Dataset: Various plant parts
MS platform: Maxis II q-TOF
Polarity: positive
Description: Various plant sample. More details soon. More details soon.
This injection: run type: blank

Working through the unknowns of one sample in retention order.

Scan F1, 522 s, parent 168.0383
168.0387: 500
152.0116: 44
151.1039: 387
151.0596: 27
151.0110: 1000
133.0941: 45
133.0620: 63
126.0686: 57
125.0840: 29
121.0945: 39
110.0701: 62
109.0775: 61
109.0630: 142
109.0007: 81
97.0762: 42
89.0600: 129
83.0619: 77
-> By mass alone: 89.0600 C4H9O2+. No confident formula. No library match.

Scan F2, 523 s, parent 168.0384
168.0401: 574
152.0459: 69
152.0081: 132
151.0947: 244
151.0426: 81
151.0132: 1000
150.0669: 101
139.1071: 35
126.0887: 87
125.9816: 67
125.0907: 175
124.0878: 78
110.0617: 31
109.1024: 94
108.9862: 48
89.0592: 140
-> Ranked ion formulas (unconfirmed): C6H6N3O3+ (score 0.81, explains 31%). Top candidate: [M+H]+ of C6H5N3O3. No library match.

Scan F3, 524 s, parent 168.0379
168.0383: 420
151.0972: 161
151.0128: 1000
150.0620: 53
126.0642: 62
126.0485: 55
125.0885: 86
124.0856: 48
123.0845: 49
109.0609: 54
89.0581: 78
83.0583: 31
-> By mass alone: 89.0581 C4H9O2+. Ranked ion formulas (unconfirmed): C4H7N3NaO3+ (score 0.09, explains 36%). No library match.

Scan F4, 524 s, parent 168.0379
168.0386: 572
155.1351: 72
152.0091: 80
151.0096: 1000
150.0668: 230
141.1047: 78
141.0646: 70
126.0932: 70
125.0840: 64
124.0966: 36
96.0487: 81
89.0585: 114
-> By mass alone: 89.0585 C4H9O2+. Ranked ion formulas (unconfirmed): C4H7N3NaO3+ (score 0.12, explains 34%). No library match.

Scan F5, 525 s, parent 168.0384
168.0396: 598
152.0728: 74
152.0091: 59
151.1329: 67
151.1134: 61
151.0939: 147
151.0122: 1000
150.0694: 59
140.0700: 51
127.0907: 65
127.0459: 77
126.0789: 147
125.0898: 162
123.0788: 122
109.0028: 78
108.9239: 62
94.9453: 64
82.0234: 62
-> Ranked ion formulas (unconfirmed): C6H6N3O3+ (score 0.69, explains 27%). Top candidate: [M+H]+ of C6H5N3O3. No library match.

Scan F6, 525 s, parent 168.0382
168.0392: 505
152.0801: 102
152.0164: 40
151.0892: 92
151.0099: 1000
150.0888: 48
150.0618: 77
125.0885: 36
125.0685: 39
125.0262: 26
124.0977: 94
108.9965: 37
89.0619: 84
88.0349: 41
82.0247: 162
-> Ion formula probably C4H7N3NaO3+.
Annotated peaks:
  168.0392 precursor
  82.0247 C2H5NNaO+ (C2H2N2O2 lost)
Structure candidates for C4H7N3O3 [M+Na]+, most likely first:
  0.50 N-(carbamoylcarbamoyl)acetamide, CC(=O)NC(=O)NC(N)=O
  0.50 not listed

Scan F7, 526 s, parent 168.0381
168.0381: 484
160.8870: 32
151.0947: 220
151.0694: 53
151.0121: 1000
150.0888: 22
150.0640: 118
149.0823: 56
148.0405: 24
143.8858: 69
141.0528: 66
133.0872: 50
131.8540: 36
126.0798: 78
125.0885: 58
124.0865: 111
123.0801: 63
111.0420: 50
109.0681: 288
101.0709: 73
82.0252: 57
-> No confident formula. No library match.

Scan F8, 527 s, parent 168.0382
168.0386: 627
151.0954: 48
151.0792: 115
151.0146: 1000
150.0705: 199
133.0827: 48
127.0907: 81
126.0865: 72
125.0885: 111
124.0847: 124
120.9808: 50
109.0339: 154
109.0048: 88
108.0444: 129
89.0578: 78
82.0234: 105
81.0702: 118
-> By mass alone: 89.0578 C4H9O2+. No confident formula. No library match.

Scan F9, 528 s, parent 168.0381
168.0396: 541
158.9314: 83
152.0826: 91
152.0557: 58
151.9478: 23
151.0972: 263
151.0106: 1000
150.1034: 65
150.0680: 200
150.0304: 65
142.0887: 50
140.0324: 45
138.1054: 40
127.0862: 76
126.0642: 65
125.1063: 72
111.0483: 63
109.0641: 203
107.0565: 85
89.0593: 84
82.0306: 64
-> By mass alone: 89.0593 C4H9O2+. Ranked ion formulas (unconfirmed): C4H7N3NaO3+ (score 0.11, explains 23%). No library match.

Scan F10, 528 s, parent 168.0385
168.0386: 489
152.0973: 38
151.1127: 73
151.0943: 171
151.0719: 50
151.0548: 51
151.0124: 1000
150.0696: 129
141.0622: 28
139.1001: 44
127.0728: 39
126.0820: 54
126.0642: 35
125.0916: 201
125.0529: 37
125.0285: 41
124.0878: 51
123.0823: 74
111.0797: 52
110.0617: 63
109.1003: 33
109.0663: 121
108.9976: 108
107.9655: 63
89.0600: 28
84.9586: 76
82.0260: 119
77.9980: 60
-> Ion formula probably C4H7N3NaO3+.
Annotated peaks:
  168.0386 precursor
  82.0260 C2H5NNaO+ (C2H2N2O2 lost)
  77.9980 C4NO+ (H7N2NaO2 lost)
Structure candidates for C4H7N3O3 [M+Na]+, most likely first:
  0.50 N-(carbamoylcarbamoyl)acetamide, CC(=O)NC(=O)NC(N)=O
  0.50 not listed

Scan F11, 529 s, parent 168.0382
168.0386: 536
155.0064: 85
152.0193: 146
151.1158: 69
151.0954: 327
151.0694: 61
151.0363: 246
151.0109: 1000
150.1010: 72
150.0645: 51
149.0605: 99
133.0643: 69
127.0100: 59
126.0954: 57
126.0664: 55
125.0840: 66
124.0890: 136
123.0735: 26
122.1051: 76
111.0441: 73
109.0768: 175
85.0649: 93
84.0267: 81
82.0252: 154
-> No confident formula. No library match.

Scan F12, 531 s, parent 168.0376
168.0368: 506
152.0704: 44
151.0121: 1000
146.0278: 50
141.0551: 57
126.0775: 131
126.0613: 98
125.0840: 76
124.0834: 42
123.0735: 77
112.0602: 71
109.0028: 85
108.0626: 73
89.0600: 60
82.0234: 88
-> By mass alone: 89.0600 C4H9O2+. Ranked ion formulas (unconfirmed): C4H7N3NaO3+ (score 0.13, explains 34%). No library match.

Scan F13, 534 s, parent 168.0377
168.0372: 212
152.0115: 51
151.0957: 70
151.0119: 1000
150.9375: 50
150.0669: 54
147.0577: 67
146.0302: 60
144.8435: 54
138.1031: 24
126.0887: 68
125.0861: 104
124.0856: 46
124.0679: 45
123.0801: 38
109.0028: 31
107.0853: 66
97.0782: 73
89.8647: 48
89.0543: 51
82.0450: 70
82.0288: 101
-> Ranked ion formulas (unconfirmed): C4H7N3NaO3+ (score 0.10, explains 27%). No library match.

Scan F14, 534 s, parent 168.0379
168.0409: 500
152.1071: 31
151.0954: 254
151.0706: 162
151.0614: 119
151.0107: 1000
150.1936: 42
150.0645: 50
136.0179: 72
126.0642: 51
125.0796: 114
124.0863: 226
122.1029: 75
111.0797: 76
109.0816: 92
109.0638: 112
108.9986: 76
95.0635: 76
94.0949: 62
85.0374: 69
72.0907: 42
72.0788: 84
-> No confident formula. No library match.

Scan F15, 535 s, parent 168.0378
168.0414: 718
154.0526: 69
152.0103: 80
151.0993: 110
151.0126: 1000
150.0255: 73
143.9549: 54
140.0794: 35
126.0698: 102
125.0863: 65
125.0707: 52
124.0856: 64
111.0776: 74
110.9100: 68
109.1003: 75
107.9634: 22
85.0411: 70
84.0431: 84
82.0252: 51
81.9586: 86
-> By mass alone: 85.0411 C3H5N2O+. Ranked ion formulas (unconfirmed): C4H7N3NaO3+ (score 0.20, explains 36%). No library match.

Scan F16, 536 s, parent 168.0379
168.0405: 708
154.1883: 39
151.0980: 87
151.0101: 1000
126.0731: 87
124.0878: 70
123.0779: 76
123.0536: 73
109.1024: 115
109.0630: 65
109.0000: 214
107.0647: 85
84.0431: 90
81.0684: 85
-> Ranked ion formulas (unconfirmed): C4H7N3NaO3+ (score 0.21, explains 39%). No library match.

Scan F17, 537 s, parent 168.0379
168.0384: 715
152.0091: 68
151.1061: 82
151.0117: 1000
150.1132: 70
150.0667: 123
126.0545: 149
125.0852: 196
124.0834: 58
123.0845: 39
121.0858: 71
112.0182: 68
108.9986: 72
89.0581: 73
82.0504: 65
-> By mass alone: 89.0581 C4H9O2+. No confident formula. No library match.

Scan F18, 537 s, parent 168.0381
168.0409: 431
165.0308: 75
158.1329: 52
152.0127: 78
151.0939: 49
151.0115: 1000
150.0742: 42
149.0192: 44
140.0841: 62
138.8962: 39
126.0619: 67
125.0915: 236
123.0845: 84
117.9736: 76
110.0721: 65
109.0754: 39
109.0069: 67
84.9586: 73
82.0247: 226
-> Ion formula probably C4H7N3NaO3+.
Annotated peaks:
  82.0247 C2H5NNaO+ (C2H2N2O2 lost)
Structure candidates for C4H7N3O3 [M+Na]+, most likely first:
  0.50 N-(carbamoylcarbamoyl)acetamide, CC(=O)NC(=O)NC(N)=O
  0.50 not listed

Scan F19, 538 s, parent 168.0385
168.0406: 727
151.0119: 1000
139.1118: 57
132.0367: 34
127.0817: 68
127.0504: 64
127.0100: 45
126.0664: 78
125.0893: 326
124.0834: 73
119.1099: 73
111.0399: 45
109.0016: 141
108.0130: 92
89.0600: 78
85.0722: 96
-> By mass alone: 89.0600 C4H9O2+. No confident formula. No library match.
